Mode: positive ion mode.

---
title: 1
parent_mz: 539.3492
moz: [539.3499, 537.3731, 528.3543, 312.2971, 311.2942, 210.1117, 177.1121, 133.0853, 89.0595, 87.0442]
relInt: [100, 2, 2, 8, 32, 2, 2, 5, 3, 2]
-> By mass alone: 133.0853 C6H13O3+, 89.0595 C4H9O2+, 87.0442 C4H7O2+. Commonly read as 133.0853 (polyethylene glycol unit), though other structures fit. Elutes at 7.7 min.

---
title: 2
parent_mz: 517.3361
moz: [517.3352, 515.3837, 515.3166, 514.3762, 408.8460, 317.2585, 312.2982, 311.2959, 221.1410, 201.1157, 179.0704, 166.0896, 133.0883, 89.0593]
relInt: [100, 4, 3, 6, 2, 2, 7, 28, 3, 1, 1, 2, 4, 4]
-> Tentative composition C27H49O9+. A better scan would help confirm this. Elutes at 7.7 min.

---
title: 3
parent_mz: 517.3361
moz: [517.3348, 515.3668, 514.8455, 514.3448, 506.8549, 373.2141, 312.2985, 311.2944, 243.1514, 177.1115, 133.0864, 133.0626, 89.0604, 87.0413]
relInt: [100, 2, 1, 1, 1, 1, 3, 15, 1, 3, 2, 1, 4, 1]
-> Tentative composition C27H49O9+. A better scan would help confirm this. Elutes at 7.7 min.
Peaks:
- 517.3348 = C27H49O9+ precursor
- 311.2944 = C20H39O2+
- 177.1115 = C8H17O4+
- 133.0864 = C6H13O3+
- 89.0604 = C4H9O2+
